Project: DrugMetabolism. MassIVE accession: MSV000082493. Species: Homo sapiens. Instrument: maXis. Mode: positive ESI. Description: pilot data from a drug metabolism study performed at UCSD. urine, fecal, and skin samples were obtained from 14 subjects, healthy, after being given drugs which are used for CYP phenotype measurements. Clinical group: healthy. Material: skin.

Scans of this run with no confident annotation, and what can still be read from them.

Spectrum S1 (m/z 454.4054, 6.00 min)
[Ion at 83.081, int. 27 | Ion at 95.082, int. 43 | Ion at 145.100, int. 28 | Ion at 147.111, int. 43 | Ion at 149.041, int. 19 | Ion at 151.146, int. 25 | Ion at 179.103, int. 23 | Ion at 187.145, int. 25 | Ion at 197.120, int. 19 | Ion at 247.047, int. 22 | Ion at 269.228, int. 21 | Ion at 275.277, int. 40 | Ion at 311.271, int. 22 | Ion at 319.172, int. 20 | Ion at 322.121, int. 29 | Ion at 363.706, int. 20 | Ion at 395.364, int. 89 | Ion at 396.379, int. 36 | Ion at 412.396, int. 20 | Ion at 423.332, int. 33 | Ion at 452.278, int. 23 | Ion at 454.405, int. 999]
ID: Ion formula probably C31H52NO+. This ion alone may not settle the call.

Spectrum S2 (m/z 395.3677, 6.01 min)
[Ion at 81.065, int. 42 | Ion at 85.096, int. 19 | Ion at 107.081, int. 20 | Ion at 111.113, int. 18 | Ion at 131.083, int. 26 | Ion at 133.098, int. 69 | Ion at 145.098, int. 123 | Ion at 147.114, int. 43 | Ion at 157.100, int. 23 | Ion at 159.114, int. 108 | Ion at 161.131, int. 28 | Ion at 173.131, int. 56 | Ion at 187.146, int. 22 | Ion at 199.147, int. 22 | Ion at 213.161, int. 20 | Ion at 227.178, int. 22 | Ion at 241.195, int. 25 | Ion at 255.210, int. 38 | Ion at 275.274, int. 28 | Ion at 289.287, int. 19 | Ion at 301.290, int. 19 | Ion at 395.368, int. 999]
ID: Ion formula probably C29H47+. Class: Steroids and steroid derivatives. Estimated probability 0.88.
Structure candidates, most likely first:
  Ikshusterol, CCC(CCC(C)C1CCC2C3C(O)C=C4CC(O)CCC4(C)C3CCC12C)C(C)C as [M+H-2H2O]+: 0.19
  Stigmast-4-ene-3,6-diol, CCC(CCC(C)C1CCC2C3CC(O)C4=CC(O)CCC4(C)C3CCC12C)C(C)C as [M+H-2H2O]+: 0.04
  CCC(CCC(C)C1CCC2C3C=CC4=CC=CCC4(C)C3CCC12C)C(C)C as [M+H]+: 0.04
  none of these: 0.73
Peak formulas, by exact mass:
  m/z 157.100 C12H13+
  m/z 159.114 C12H15+
  m/z 161.131 C12H17+
  m/z 173.131 C13H17+
  m/z 187.146 C14H19+
  m/z 199.147 C15H19+
  m/z 213.161 C16H21+
  m/z 227.178 C17H23+
  m/z 241.195 C18H25+
  m/z 255.210 C19H27+
  m/z 275.274 C20H35+
  m/z 289.287 C21H37+
  m/z 301.290 C22H37+ (loss of C7H10)
  m/z 395.368 C29H47+ precursor

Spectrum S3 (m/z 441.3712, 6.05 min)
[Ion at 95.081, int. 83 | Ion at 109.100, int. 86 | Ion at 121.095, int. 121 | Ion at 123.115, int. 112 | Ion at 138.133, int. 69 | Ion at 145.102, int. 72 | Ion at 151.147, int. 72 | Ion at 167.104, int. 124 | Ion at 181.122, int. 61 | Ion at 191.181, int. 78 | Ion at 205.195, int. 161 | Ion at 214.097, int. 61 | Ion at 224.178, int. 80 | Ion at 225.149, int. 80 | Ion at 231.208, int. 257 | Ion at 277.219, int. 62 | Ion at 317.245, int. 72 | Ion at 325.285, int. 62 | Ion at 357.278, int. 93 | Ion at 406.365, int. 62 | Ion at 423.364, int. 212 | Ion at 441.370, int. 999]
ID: Ion formula probably C30H49O2+. Estimated probability 0.87.
Peak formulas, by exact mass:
  m/z 109.100 C8H13+
  m/z 123.115 C9H15+
  m/z 145.102 C11H13+
  m/z 151.147 C11H19+
  m/z 167.104 C10H15O2+
  m/z 181.122 C11H17O2+
  m/z 191.181 C14H23+
  m/z 205.195 C15H25+
  m/z 231.208 C17H27+
  m/z 317.245 C21H33O2+
  m/z 325.285 C24H37+
  m/z 357.278 C24H37O2+ (loss of C6H12)
  m/z 423.364 C30H47O+ (loss of H2O)
  m/z 441.370 C30H49O2+ precursor

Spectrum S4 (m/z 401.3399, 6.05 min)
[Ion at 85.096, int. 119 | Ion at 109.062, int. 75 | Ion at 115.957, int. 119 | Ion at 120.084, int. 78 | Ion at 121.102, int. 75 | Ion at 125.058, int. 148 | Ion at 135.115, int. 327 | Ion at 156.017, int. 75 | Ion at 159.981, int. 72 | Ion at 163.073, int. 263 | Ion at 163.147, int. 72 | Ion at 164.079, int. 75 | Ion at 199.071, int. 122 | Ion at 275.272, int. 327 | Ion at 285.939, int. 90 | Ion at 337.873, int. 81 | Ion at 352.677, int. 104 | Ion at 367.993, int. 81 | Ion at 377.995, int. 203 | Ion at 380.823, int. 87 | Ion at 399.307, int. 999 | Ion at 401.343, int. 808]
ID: The ion is C27H45O2+. This scan alone may not settle the call.

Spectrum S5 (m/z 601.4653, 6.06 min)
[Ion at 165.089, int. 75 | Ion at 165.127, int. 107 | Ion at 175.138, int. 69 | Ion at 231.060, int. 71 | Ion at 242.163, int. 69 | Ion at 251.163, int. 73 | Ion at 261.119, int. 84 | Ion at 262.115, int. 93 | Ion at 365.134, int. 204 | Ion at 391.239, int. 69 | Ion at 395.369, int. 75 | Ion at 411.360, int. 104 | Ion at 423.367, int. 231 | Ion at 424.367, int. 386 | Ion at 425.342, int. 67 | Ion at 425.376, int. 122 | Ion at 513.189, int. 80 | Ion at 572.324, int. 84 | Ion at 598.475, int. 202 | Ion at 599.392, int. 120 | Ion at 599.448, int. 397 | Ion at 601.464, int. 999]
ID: The ion is C32H66NaO8+. This ion alone may not settle the call.

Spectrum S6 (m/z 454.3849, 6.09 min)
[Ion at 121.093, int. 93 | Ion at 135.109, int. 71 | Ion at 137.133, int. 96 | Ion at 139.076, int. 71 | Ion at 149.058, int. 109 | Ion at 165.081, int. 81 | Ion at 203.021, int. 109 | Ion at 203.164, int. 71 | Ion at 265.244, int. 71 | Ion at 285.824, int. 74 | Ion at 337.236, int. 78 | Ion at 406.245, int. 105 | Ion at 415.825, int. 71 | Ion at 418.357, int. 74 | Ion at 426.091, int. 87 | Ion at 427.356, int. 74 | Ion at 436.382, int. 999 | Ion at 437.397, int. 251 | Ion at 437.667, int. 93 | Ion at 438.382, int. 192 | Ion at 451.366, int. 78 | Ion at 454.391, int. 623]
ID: Ion formula probably C27H52NO4+. This scan alone may not settle the call.

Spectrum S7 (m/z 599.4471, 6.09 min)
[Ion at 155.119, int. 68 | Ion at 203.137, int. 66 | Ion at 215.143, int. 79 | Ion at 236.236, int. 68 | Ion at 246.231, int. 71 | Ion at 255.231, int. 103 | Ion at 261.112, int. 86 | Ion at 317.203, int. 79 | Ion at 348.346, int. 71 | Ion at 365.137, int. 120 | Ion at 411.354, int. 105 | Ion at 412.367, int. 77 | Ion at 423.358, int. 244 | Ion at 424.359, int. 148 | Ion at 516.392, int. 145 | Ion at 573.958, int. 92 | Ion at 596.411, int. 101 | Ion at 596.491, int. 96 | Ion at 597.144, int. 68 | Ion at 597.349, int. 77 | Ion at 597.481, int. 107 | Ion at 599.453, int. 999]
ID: Ion formula probably C38H61O5+. What was isolated is the M+2 isotope of that ion.

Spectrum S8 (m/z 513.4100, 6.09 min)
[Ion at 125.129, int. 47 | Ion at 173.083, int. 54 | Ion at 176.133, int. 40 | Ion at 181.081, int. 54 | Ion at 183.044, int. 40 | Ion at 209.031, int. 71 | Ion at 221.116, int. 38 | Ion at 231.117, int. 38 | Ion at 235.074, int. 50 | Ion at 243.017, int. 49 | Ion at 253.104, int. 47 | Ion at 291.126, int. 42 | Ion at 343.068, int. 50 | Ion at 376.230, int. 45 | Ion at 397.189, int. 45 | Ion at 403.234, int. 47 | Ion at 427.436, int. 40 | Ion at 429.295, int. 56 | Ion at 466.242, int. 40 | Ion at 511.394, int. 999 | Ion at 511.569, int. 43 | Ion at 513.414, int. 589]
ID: Ion formula probably C28H58NaO6+. This ion alone may not settle the call.

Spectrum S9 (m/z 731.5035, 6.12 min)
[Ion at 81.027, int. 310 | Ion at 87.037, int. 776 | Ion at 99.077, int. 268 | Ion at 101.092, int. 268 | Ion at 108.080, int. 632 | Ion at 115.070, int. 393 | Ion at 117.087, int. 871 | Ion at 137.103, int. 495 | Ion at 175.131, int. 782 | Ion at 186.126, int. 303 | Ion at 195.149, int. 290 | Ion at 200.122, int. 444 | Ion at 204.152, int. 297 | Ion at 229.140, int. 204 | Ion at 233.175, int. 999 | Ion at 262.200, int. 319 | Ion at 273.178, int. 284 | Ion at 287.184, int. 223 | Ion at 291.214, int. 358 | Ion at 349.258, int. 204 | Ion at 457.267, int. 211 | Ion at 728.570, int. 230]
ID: Ion formula probably C41H73NaO7P+. This ion alone may not settle the call. Much of the strong signal is not assigned to this ion.

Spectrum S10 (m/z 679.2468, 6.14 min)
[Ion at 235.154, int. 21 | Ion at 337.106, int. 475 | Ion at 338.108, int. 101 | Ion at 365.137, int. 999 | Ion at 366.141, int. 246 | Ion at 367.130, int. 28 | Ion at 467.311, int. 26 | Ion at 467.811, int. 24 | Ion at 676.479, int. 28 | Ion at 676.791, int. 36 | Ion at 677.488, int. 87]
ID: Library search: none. No confident formula.

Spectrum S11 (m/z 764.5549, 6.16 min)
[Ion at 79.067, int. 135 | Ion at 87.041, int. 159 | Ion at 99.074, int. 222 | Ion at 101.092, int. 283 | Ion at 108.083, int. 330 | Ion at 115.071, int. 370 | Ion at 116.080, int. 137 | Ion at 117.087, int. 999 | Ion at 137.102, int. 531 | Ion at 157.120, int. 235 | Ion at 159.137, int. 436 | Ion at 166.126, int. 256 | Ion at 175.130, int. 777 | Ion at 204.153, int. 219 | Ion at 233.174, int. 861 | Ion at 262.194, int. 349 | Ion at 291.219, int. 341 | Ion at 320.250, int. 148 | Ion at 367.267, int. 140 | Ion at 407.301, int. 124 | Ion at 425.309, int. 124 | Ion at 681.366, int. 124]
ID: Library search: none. No confident formula. Low-mass fragments fit 116.080 C4H10N3O+.

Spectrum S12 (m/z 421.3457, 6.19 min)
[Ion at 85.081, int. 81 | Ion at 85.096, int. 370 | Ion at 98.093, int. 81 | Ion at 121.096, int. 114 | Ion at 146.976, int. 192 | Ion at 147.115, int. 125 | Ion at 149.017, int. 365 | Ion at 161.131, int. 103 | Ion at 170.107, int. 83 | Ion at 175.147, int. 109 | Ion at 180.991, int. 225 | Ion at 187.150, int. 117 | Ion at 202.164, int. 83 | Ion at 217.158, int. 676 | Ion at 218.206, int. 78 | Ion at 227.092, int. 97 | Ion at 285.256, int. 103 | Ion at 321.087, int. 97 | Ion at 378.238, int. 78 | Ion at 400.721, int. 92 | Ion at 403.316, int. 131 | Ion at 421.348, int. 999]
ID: Ion formula probably C30H45O+. This scan alone may not settle the call.

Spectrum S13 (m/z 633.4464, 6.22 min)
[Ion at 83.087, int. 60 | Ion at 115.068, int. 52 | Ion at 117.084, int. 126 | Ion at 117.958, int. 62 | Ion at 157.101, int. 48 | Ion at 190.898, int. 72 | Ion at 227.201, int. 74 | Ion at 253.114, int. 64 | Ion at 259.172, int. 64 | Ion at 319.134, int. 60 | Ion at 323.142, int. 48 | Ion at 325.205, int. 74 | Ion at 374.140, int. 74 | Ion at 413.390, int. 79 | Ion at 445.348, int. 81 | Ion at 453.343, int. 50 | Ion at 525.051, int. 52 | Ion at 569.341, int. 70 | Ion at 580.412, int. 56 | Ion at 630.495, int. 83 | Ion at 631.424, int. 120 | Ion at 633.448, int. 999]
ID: Ion formula probably C39H62NaO5+. This ion alone may not settle the call.

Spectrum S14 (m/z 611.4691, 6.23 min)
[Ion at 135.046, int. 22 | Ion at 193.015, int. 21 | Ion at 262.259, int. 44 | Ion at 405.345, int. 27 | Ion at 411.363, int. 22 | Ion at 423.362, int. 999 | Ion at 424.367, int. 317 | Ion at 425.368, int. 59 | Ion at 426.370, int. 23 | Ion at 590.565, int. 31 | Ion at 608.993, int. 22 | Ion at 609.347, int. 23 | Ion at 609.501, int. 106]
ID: Ion C39H63O5+, likely [M+H]+ of C39H62O5; structure open. Class: Prenol lipids. This scan alone may not settle the call. Estimated probability 0.81.
Peak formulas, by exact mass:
  m/z 423.362 C30H47O+

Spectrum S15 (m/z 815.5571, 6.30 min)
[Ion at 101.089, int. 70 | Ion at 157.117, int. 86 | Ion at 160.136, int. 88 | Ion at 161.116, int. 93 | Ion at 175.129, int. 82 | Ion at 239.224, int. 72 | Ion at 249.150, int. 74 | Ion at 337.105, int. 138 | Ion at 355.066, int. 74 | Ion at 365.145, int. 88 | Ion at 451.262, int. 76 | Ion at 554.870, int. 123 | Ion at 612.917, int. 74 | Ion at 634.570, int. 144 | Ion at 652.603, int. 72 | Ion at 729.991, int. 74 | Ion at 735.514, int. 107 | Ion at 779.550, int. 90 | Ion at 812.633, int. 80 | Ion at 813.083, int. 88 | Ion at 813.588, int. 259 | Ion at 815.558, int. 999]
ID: The ion is C46H81NaO8P+. This ion alone may not settle the call.

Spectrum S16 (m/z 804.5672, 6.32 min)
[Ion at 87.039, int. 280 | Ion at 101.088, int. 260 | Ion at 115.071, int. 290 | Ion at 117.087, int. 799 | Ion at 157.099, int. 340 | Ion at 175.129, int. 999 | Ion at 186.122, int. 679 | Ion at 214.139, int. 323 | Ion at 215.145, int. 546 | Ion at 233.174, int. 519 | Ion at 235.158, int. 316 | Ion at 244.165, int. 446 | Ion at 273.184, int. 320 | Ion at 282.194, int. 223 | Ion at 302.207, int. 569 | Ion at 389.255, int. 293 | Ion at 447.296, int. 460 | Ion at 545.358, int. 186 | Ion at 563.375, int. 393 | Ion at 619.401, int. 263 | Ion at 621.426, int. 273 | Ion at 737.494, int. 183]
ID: Ion formula probably C45H79N3O7P+. This ion alone may not settle the call. Estimated probability 0.60.
Peak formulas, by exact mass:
  m/z 157.099 C12H13+
  m/z 186.122 C8H16N3O2+
  m/z 233.174 C12H25O4+
  m/z 244.165 C11H22N3O3+
  m/z 273.184 C18H25O2+
  m/z 563.375 C28H56N2O7P+
  m/z 621.426 C36H62O6P+
  m/z 737.494 C44H70N2O5P+ (loss of CH9NO2)

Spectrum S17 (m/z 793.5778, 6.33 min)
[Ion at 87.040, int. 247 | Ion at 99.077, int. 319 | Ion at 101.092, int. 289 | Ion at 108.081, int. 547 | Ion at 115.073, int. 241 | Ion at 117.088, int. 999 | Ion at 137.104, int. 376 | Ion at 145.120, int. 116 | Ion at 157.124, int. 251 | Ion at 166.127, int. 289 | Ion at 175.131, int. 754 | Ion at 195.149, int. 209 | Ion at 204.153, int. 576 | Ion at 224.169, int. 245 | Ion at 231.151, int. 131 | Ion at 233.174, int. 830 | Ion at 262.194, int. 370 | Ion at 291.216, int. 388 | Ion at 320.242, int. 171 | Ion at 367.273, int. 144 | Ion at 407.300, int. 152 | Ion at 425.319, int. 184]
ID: Ion formula probably C44H83NaO8P+. This ion alone may not settle the call.

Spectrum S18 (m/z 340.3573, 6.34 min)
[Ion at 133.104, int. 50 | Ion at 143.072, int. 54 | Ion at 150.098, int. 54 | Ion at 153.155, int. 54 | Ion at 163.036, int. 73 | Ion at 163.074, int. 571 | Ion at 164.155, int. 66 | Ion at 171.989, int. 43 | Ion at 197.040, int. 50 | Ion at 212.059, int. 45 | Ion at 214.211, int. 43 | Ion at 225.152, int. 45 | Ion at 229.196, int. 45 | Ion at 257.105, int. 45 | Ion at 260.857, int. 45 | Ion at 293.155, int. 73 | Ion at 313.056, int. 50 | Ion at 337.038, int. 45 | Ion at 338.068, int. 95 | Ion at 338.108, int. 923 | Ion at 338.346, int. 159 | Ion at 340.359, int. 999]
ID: Ion formula probably C22H46NO+. This scan alone may not settle the call. Much of the strong signal is not assigned to this ion.

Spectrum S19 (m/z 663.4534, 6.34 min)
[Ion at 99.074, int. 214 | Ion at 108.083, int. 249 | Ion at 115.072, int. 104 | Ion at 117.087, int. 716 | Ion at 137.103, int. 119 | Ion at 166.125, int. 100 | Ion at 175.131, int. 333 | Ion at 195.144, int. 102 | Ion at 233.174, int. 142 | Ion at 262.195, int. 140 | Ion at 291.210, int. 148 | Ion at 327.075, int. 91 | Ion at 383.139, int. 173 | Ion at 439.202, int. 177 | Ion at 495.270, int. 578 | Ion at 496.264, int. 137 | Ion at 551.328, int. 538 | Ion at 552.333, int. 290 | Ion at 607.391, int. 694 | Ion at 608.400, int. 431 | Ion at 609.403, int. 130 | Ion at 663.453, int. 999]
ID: The ion is C42H64O4P+.

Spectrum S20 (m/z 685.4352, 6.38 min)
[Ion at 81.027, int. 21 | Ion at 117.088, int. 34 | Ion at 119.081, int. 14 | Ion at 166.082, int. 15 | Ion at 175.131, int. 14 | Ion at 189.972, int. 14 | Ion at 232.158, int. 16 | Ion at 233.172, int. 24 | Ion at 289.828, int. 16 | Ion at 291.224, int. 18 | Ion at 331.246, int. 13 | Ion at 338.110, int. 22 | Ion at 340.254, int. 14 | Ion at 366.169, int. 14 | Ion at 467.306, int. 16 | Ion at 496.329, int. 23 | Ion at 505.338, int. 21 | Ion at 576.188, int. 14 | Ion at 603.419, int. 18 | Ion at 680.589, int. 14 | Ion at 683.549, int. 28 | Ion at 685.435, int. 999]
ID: The ion is C42H63NaO4P+. This ion alone may not settle the call.

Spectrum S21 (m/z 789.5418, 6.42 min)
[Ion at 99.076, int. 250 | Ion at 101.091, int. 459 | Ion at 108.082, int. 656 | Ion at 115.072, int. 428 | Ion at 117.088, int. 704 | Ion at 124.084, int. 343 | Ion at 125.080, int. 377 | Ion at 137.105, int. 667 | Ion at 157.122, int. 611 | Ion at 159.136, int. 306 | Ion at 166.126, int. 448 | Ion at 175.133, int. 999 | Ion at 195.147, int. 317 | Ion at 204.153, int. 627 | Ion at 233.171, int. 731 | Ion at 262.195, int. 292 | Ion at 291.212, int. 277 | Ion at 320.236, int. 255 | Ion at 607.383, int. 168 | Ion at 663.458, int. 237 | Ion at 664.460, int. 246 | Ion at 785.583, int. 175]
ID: Ion formula probably C46H78O8P+. This ion alone may not settle the call. Much of the strong signal is not assigned to this ion.

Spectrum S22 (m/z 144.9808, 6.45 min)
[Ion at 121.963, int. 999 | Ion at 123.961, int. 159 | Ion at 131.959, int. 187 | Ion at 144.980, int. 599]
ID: Likely inorganic or metal-containing ion. This scan alone may not settle the call. Estimated probability 0.76.
